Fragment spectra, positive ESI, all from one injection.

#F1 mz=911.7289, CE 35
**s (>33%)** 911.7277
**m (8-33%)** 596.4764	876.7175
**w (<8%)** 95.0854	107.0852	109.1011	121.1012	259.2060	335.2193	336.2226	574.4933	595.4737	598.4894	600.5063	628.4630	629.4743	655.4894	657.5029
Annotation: By mass alone: 121.1012 C9H13+, 109.1011 C8H13+, 107.0852 C8H11+, 95.0854 C7H11+. RT 9.5 min.

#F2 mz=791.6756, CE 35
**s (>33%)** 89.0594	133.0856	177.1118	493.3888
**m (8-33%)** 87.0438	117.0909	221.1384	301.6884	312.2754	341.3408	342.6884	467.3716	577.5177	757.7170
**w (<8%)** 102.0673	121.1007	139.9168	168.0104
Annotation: By mass alone: 121.1007 C9H13+, 117.0909 C6H13O2+, 89.0594 C4H9O2+, 87.0438 C4H7O2+. Commonly read as 89.0594 (polyethylene glycol unit), though other structures fit. The spectrum may be mixed. RT 9.5 min.

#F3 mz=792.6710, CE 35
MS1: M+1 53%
**s (>33%)** 493.3881 [C30H53O5+]	603.5337 [C39H71O4+]
**m (8-33%)** 109.1006 [C8H13+]
**w (<8%)** 95.0850 [C7H11+]	265.2519 [C18H33O+]
Annotation: C48H90NO7+; most likely C48H86O7 as [M+NH4]+. No structure assigned. Likely class: Glycerolipids. (p = 0.97). RT 9.5 min.

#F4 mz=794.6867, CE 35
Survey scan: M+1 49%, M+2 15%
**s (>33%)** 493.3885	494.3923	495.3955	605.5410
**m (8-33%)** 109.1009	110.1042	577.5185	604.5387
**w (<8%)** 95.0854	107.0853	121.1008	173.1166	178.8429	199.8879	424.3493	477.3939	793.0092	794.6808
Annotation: Ion formula probably C48H92NO7+. RT 9.5 min.

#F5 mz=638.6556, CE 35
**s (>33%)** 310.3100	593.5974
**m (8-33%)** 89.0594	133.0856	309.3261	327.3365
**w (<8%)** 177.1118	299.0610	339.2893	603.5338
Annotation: Losses from the precursor: C2H7N to 593.5974. By mass alone: 89.0594 C4H9O2+. Candidate ion formulas, none certain: C40H84N3O2+ 0.27. The spectrum may be mixed. RT 9.5 min.

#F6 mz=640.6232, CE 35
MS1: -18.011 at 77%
**s (>33%)** 311.3134	622.6125 [C40H80NO3+ (H2O lost)]	640.6224 [precursor]
**m (8-33%)** 89.0594	133.0857	264.2681 [C18H34N+]	282.2786 [C18H36NO+]	300.2893 [C18H38NO2+]	310.3094 [C20H40NO+]	312.3164	595.6040	604.6036	623.5075
**w (<8%)** 83.0854 [C6H11+]	85.1008 [C6H13+]	283.2628 [C18H35O2+]	311.2951	318.2982 [C18H40NO3+]
Annotation: C40H82NO4+; most likely C40H81NO4 as [M+H]+. No structure assigned. Likely class: Sphingolipids. (p = 0.98). RT 9.5 min.

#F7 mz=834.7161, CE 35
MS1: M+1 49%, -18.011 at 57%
**s (>33%)** 261.2208 [C18H29O+]	517.4244 [C33H57O4+]	521.4554 [C33H61O4+]	545.4554 [C35H61O4+]	571.4708	599.5016	799.6780 [C51H91O6+ (H2O + NH3 lost)]
**m (8-33%)** 89.0595	95.0853 [C7H11+]	109.1009 [C8H13+]	133.0857	135.1165 [C10H15+]	243.2103 [C18H27+]	317.2469 [C21H33O2+]	493.3882 [C30H53O5+]	573.4872 [C37H65O4+]	603.5328 [C39H71O4+]	781.6681 [C51H89O5+ (2 H2O + NH3 lost)]
Annotation: Ion formula probably C51H96NO7+. RT 9.6 min.

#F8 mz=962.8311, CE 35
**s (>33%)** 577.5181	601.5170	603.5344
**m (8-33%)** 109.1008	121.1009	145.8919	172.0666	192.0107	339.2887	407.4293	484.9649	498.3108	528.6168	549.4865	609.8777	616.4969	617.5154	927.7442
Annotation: Ion formula probably C59H110NO8+. The spectrum may be mixed. RT 9.6 min.

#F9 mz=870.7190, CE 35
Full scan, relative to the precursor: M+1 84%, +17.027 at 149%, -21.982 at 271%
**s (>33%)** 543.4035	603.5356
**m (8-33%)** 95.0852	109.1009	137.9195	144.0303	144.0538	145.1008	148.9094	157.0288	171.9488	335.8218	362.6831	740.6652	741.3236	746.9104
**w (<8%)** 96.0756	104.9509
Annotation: By mass alone: 145.1008 C11H13+, 109.1009 C8H13+, 95.0852 C7H11+. RT 9.6 min.

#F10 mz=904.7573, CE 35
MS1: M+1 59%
**s (>33%)** 277.2156 [C18H29O2+]	575.5019 [C37H67O4+]	587.4661 [C37H63O5+]	615.4959 [C39H67O5+]
**m (8-33%)** 93.0695 [C7H9+]	95.0851 [C7H11+]	121.1007 [C9H13+]	135.1164 [C10H15+]	259.2051 [C18H27O+]	465.3571 [C28H49O5+]	493.3886 [C30H53O5+]	505.3886 [C31H53O5+]	533.4193 [C33H57O5+]	547.4719 [C35H63O4+]	589.4804 [C37H65O5+]	613.4808	851.7101 [C55H95O6+ (2 H2O + NH3 lost)]	869.7205 [C55H97O7+ (H2O + NH3 lost)]
Annotation: Ion formula probably C55H102NO8+. RT 9.6 min.

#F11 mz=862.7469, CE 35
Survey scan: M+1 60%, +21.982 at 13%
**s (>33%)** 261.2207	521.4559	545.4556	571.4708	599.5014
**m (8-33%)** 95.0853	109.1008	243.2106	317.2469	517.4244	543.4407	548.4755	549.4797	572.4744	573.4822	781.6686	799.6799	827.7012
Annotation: By mass alone: 109.1008 C8H13+, 95.0853 C7H11+. RT 9.6 min.

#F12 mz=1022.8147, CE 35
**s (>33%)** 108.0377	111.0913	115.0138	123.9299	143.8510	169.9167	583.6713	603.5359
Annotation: Ion formula probably C67H108NO6+. A better scan would help confirm this. RT 9.6 min.

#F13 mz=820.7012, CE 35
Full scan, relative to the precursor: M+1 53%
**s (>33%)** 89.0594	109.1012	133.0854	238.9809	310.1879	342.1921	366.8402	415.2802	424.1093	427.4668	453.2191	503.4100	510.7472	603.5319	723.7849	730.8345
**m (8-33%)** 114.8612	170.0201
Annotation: Ion formula C50H94NO7+; adduct and structure open. A better scan would help confirm this. RT 9.6 min.

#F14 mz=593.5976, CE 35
**s (>33%)** 310.3099 [C20H40NO+]
**m (8-33%)** 89.0594	133.0855	177.1117	309.3259 [C20H41N2+]	327.3366 [C20H43N2O+]	593.5975 [precursor]
**w (<8%)** 87.0437 [C4H7O2+]
Annotation: Tentatively CCCCCCCCCCCCCCCCCC(=O)NCCNC(=O)CCCCCCCCCCCCCCCCC or a related isomer (C38H76N2O2, [M+H]+). Likely class: Fatty Acyls. (p = 0.64) The spectrum may be mixed. RT 9.6 min.
Ranked candidates for C38H76N2O2 [M+H]+: CCCCCCCCCCCCCCCCCC(=O)NCCNC(=O)CCCCCCCCCCCCCCCCC, p=0.64 | none of these, p=0.36

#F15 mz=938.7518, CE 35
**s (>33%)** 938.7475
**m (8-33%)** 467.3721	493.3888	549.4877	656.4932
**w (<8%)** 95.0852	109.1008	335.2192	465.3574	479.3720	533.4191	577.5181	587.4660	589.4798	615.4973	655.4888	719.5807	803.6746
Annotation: By mass alone: 109.1008 C8H13+, 95.0852 C7H11+. The spectrum may be mixed. RT 9.6 min.

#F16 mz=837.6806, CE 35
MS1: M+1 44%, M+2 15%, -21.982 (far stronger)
**s (>33%)** 654.6155	778.6080 [C44H86NNaO6P+ (C3H9N lost)]	837.6802 [precursor]
**m (8-33%)** 146.9813 [C2H5NaO4P+]
**w (<8%)** 392.3890	614.6230
Annotation: Probably SM 42:1;O2, C47H95N2O6P, as [M+Na]+. (p = 0.83). RT 9.6 min.

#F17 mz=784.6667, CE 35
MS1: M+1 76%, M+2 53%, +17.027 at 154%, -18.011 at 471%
**s (>33%)** 227.1273 [C12H19O4+]	483.3676 [C28H51O6+]	511.3991 [C30H55O6+]	579.5333 [C37H71O4+]	749.6278 [C46H85O7+ (H2O + NH3 lost)]
**m (8-33%)** 89.0593	95.0854 [C7H11+]	97.1008 [C7H13+]	107.0854 [C8H11+]	109.1008 [C8H13+]	125.0957 [C8H13O+]	189.1117 [C9H17O4+]	325.2516 [C23H33O+]	341.3043 [C21H41O3+]	363.3174	399.9507	411.4444	414.4009
Annotation: Ion formula probably C46H90NO8+. RT 9.6 min.

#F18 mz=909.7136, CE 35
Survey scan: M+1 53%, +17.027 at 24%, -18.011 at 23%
**s (>33%)** 909.7133 [precursor]
**m (8-33%)** 335.2189 [C18H32NaO4+]
**w (<8%)** 95.0853 [C7H11+]	101.0775	101.0818	333.2038	576.5069	578.5222	592.4994	617.5107	618.5157	627.4585	629.4741	653.4744 [C39H66NaO6+]	655.4897	821.6193	856.7436	891.6935
Annotation: Ion formula probably C55H98NaO8+. RT 9.6 min.

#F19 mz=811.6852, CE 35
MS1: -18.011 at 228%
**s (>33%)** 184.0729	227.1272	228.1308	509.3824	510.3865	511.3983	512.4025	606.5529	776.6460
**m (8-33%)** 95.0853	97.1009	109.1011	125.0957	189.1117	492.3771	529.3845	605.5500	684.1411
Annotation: Losses from the precursor: H2O + NH3 to 776.6460. By mass alone: 125.0957 C8H13O+, 109.1011 C8H13+, 97.1009 C7H13+, 95.0853 C7H11+. RT 9.6 min.

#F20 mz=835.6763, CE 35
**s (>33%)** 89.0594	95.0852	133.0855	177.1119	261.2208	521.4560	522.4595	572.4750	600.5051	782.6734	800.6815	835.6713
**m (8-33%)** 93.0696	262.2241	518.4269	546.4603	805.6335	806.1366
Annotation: By mass alone: 95.0852 C7H11+, 93.0696 C7H9+, 89.0594 C4H9O2+. Commonly read as 89.0594 (polyethylene glycol unit), though other structures fit. RT 9.6 min.

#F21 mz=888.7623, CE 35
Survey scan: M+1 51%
**s (>33%)** 261.2204 [C18H29O+]	547.4707 [C35H63O4+]	571.4702 [C37H63O4+]	597.4866	825.6941 [C53H93O6+ (C2H9NO lost)]	853.7161
**m (8-33%)** 95.0850 [C7H11+]	107.0851 [C8H11+]	135.1163 [C10H15+]	243.2103 [C18H27+]	311.2571 [C19H35O3+]	317.2466 [C21H33O2+]	543.4390 [C35H59O4+]	545.4550 [C35H61O4+]	573.4808	598.4891	599.4985	807.6833 [C53H91O5+ (C2H11NO2 lost)]
Annotation: C55H102NO7+; most likely C55H98O7 as [M+NH4]+. No structure assigned. Likely class: Glycerolipids. (p = 0.86). RT 9.6 min.

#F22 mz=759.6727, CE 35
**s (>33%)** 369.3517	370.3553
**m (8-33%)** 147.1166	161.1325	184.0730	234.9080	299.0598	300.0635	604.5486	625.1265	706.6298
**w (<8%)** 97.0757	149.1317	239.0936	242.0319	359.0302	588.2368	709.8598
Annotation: By mass alone: 161.1325 C12H17+, 149.1317 C11H17+, 147.1166 C11H15+, 97.0757 C5H9N2+. Candidate ion formulas, none certain: C44H92N2O5P+ 0.12. RT 9.6 min.

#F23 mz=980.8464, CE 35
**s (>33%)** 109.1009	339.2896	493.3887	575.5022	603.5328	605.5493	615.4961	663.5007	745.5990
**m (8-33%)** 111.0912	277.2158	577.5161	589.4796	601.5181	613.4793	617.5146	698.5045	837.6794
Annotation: By mass alone: 111.0912 C6H11N2+, 109.1009 C8H13+. The spectrum may be mixed. RT 9.7 min.

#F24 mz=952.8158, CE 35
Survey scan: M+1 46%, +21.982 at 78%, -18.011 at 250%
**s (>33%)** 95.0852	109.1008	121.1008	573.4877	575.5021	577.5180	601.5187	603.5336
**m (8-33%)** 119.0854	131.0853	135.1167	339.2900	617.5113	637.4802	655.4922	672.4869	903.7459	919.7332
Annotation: By mass alone: 135.1167 C10H15+, 131.0853 C10H11+, 121.1008 C9H13+, 119.0854 C9H11+, 109.1008 C8H13+, 95.0852 C7H11+. RT 9.7 min.

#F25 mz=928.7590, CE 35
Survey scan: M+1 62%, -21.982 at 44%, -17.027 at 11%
**s (>33%)** 95.0852 [C7H11+]	293.2108 [C18H29O3+]	597.4874 [C39H65O4+]	599.5029 [C39H67O4+]	601.5187 [C39H69O4+]	613.4819 [C39H65O5+]	629.4771 [C39H65O6+]	631.4927 [C39H67O6+]	877.7268
**m (8-33%)** 105.0695 [C8H9+]	107.0852 [C8H11+]	109.1008 [C8H13+]	121.1008 [C9H13+]	135.1165 [C10H15+]	261.2208 [C18H29O+]	277.2158 [C18H29O2+]	337.2735 [C21H37O3+]	575.5025 [C37H67O4+]
Annotation: Ion formula probably C57H102NO8+. RT 9.7 min.

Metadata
Organism or sample type: Homo sapiens
Mass spectrometer: Obitrap ID-X Tribrid
Study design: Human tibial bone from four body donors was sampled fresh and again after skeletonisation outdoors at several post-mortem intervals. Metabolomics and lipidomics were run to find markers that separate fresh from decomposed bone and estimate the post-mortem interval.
Decomposition stage: Fresh
Material: tibial bone
Clinical group: deceased body donor
Method: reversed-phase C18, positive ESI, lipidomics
Time: 2-10 days (fresh, pre-placement)
Data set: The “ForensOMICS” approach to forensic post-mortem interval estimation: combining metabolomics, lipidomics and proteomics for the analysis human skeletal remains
